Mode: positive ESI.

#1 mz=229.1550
LARGE [over 25%] at m/z 229.155 [precursor],142.086 [C7H12NO2+ (C4H9NO lost)].
SMALL [up to 25%] at m/z 170.079,143.091,128.036,127.033,126.087,124.074,116.069,114.054,100.021,98.063,97.088,96.081 [C6H10N+ (C5H11NO3 lost)],70.066,68.051.
Interpretation: [M]+ of C11H21N2O3, probably Tmap, CC(C(=O)N1CCCC1C(=O)[O-])[N+](C)(C)C. This scan alone may not settle the call. Estimated probability 0.73. tR 0.3 min.
Candidates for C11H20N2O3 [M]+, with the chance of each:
  Tmap, CC(C(=O)N1CCCC1C(=O)[O-])[N+](C)(C)C (0.73)
  none of these (0.27)

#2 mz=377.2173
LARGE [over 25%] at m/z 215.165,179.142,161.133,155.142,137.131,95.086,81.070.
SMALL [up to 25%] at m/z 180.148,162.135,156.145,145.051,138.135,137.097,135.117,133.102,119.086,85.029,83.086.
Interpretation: Mass differences fit C6H10O5 to 215.165. By mass alone: 161.133 C12H17+, 145.051 C7H5N4+, 137.097 C9H13O+, 135.117 C10H15+, 133.102 C10H13+, 119.086 C9H11+, 95.086 C7H11+, 83.086 C6H11+, 81.070 C6H9+. No formula scored well. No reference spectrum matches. tR 5.0 min.

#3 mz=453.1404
LARGE [over 25%] at m/z 291.087 [C15H15O6+ (C6H10O5 lost)],139.038 [C7H7O3+],123.044 [C7H7O2+].
SMALL [up to 25%] at m/z 292.087,208.069,207.064,179.071 [C10H11O3+],169.051,166.059,165.056,163.039,161.059,151.040,147.044 [C9H7O2+],143.051,141.038,140.040,124.048.
Interpretation: [M+H]+ of C21H24O11; a weak lead is Catechin 7-O-glucopyranoside, OCC1OC(Oc2cc(O)c3c(c2)OC(c2ccc(O)c(O)c2)C(O)C3)C(O)C(O)C1O or something close to it. Estimated probability 0.53. tR 1.2 min.
Candidates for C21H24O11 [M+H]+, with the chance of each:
  Catechin 7-O-glucopyranoside, OCC1OC(Oc2cc(O)c3c(c2)OC(c2ccc(O)c(O)c2)C(O)C3)C(O)C(O)C1O (0.48)
  Catechin-5-O-glucoside, OCC1OC(Oc2cc(O)cc3c2CC(O)C(c2ccc(O)c(O)c2)O3)C(O)C(O)C1O (0.17)
  Catechin 4'-O-glucopyranoside, OCC1OC(Oc2ccc(C3Oc4cc(O)cc(O)c4CC3O)cc2O)C(O)C(O)C1O (0.07)
  Catechin 3'-glucoside, OCC1OC(Oc2cc(C3Oc4cc(O)cc(O)c4CC3O)ccc2O)C(O)C(O)C1O (0.05)
  none of these (0.23)

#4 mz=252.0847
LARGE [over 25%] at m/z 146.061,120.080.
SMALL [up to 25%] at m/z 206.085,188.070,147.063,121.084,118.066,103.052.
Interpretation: By mass alone: 120.080 C8H10N+. Often a marker: 120.080 (phenylalanine immonium); isomers are possible. Tentative formulas, best first: C10H13F3NO3+, score 0.48; C16H14NS+, score 0.09. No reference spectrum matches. tR 3.2 min.

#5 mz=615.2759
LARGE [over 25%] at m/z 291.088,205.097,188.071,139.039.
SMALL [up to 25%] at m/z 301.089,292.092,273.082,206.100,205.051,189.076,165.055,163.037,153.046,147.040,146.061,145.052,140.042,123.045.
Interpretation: By mass alone: 139.039 C7H7O3+, 123.045 C7H7O2+. No formula scored well. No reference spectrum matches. tR 0.8 min.

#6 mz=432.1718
LARGE [over 25%] at m/z 145.051,127.039 [C6H7O3+],90.055.
SMALL [up to 25%] at m/z 163.063 [C9H9NO2+•],146.053,128.040,115.041,101.023 [C4H5O3+],97.029 [C5H5O2+],91.059,85.029 [C4H5O2+].
Interpretation: Best ion formula, uncertain: C15H30NO13+. Estimated probability 0.58. tR 0.3 min.

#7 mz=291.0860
LARGE [over 25%] at m/z 147.043 [C9H7O2+ (C6H8O4 lost)],139.038 [C7H7O3+ (C8H8O3 lost)],123.043 [C7H7O2+ (C8H8O4 lost)].
SMALL [up to 25%] at m/z 257.038,207.066 [C11H11O4+ (C4H4O2 lost)],189.054 [C11H9O3+ (C4H6O3 lost)],179.070 [C10H11O3+ (C5H4O3 lost)],177.052,165.053,163.039 [C9H7O3+ (C6H8O3 lost)],161.059 [C10H9O2+ (C5H6O4 lost)],140.043,137.019,127.039 [C6H7O3+ (C9H8O3 lost)],124.047,119.049 [C8H7O+ (C7H8O5 lost)],115.052,111.043.
Interpretation: [M+H]+ of C15H14O6; a weak lead is epicatechin, Oc1cc(O)c2c(c1)OC(c1ccc(O)c(O)c1)C(O)C2 or something close to it. This scan alone may not settle the call. Estimated probability 0.58. tR 1.8 min.
Candidates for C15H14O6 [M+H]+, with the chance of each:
  epicatechin, Oc1cc(O)c2c(c1)OC(c1ccc(O)c(O)c1)C(O)C2 (0.36)
  Oc1cc(O)c(CC2OC2c2ccc(O)c(O)c2)c(O)c1 (0.04)
  none of these (0.60)

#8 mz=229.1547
LARGE [over 25%] at m/z 229.155 [precursor],142.086 [C7H12NO2+ (C4H9NO lost)].
SMALL [up to 25%] at m/z 170.082,143.090,127.031,124.075 [C7H10NO+ (C4H11NO2 lost)],116.072,114.056,98.059,96.081 [C6H10N+ (C5H11NO3 lost)],70.066 [C4H8N+ pyrrolinium (proline/pyrrolidine immonium)].
Interpretation: [M]+ of C11H21N2O3, probably Tmap, CC(C(=O)N1CCCC1C(=O)[O-])[N+](C)(C)C. This scan alone may not settle the call. Estimated probability 0.73. tR 0.3 min.
Candidates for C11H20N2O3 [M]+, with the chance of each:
  Tmap, CC(C(=O)N1CCCC1C(=O)[O-])[N+](C)(C)C (0.73)
  none of these (0.27)

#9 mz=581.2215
LARGE [over 25%] at m/z 581.222 [precursor],317.085,287.125 [C15H20NaO4+].
SMALL [up to 25%] at m/z 579.264,579.210,366.167,347.109 [C16H20NaO7+],288.128,288.060,287.055 [C15H11O6+],266.081,215.140 [C13H20NaO+],187.145,166.085,163.036 [C7H8NaO3+],139.036 [C5H8NaO3+].
Interpretation: Ion C26H38NaO13+, likely [M+Na]+ of C26H38O13; structure open. Estimated probability 0.89. tR 3.8 min.

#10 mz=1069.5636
LARGE [over 25%] at m/z 424.366,423.363 [C30H47O+],145.050 [C6H9O4+].
SMALL [up to 25%] at m/z 599.394 [C36H55O7+],581.384,567.403,406.357,405.352 [C30H45+],365.320 [C27H41+],217.194 [C16H25+],203.179 [C15H23+],201.163 [C15H21+],189.165 [C14H21+],177.166,147.065 [C6H11O4+],141.018 [C6H5O4+],129.055 [C6H9O3+],127.039 [C6H7O3+].
Interpretation: [M+H]+ of C54H84O21; probably Soyasaponin bg, CC1=C(O)C(=O)CC(OC2CC(C)(C)CC3C4=CCC5C6(C)CCC(OC7OC(C(=O)O)C(O)C(O)C7OC7OC(CO)C(O)C(O)C7OC7OC(C)C(O)C(O)C7O)C(C)(CO)C6CCC5(C)C4(C)CCC23C)O1 or a near isomer. Estimated probability 0.72. tR 6.1 min.
Candidates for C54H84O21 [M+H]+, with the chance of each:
  Soyasaponin bg, CC1=C(O)C(=O)CC(OC2CC(C)(C)CC3C4=CCC5C6(C)CCC(OC7OC(C(=O)O)C(O)C(O)C7OC7OC(CO)C(O)C(O)C7OC7OC(C)C(O)C(O)C7O)C(C)(CO)C6CCC5(C)C4(C)CCC23C)O1 (0.72)
  none of these (0.28)

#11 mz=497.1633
LARGE [over 25%] at m/z 497.164 [precursor],335.095 [C11H20NaO10+ (C10H10O2 lost)],333.079 [C11H18NaO10+ (C10H12O2 lost)],185.057 [C10H10NaO2+],131.049 [C9H7O+].
SMALL [up to 25%] at m/z 384.101,383.098 [C17H19O10+ (C4H11NaO2 lost)],336.100,331.032,317.081,305.106,301.040 [C8H13O12+ (C13H17Na lost)],219.017,164.080,163.075 [C10H11O2+],136.077,132.053,103.056.
Interpretation: Ion C21H30NaO12+, likely [M+Na]+ of C21H30O12; structure open. Estimated probability 0.97. tR 3.3 min.
Candidates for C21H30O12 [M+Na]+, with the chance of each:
  COc1cc(C=CCOC2OC(COC3OCC(O)(CO)C3O)C(O)C(O)C2O)ccc1O (0.14)
  none of these (0.86)

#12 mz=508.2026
LARGE [over 25%] at m/z 166.086 [C9H12NO2+],120.081 [C8H10N+].
SMALL [up to 25%] at m/z 167.090,163.061 [C6H11O5+],149.059 [C9H9O2+],145.048,127.039 [C6H7O3+],121.083.
Interpretation: Best ion formula, uncertain: C21H34NO13+. This ion alone may not settle the call. Estimated probability 0.56. tR 0.5 min.

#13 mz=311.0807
LARGE [over 25%] at m/z 156.077 [C6H10N3O2+ from *Nc1cc(OC)nc(OC)n1],156.012 [C6H6NO2S+ from *S(=O)(=O)c1ccc(N)cc1],108.044 [C6H6NO+].
SMALL [up to 25%] at m/z 311.081 [precursor],245.103 [C12H13N4O2+ (H2O2S lost)],230.080,218.023 [C6H8N3O4S+ from *S(=O)(=O)Nc1cc(OC)nc(OC)n1],173.058,157.079,157.048,155.068,154.061 [C6H8N3O2+ from *Nc1cc(OC)nc(OC)n1],141.054,127.050 [C5H7N2O2+ (C7H8N2O2S lost)],92.049 [C6H6N+ from *c1ccc(N)cc1].
Interpretation: [M+H]+ of C12H14N4O4S, probably Sulfadimethoxine, COc1cc(NS(=O)(=O)c2ccc(N)cc2)nc(OC)n1. Likely class: Benzene and substituted derivatives. Estimated probability 0.79. tR 4.3 min.
Candidates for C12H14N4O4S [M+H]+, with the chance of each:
  Sulfadimethoxine, COc1cc(NS(=O)(=O)c2ccc(N)cc2)nc(OC)n1 (0.79)
  sulphamoprine, COc1cc(OC)nc(NS(=O)(=O)c2ccc(N)cc2)n1 (0.09)
  Sulfadoxine, COc1ncnc(NS(=O)(=O)c2ccc(N)cc2)c1OC (0.05)
  none of these (0.07)

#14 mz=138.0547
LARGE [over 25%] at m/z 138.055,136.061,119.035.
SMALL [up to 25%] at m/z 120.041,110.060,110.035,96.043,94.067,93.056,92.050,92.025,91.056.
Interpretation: Ion formula C7H8NO2+; adduct and structure open. This scan alone may not settle the call. tR 0.3 min.

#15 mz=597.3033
LARGE [over 25%] at m/z 337.274 [C21H37O3+].
SMALL [up to 25%] at m/z 339.280,338.277,335.075 [C9H20O11P+],263.236 [C18H31O+],261.036 [C6H14O9P+],245.227,173.021 [C3H10O6P+],155.010 [C3H8O5P+],149.132,135.116,123.117,121.102,109.101,98.984 [H4O4P+],95.086,81.070.
Interpretation: Tentatively the lipid LPI 18:2 (C27H49O12P, [M+H]+). Estimated probability 0.67. tR 6.6 min.

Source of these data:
Source given for the study: food metagenome
MS platform: maXis
Study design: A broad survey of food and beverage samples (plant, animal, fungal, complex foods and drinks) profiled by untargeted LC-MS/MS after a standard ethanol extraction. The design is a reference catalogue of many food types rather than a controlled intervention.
Material: Cashew_nuts_NFS
Extract: ethanol-water (19:1)
Setting: solid material, frozen
Method: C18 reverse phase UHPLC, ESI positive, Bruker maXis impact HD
Food category: food_source_plant
Title: GFOP - Food - Beverage - Data set 1
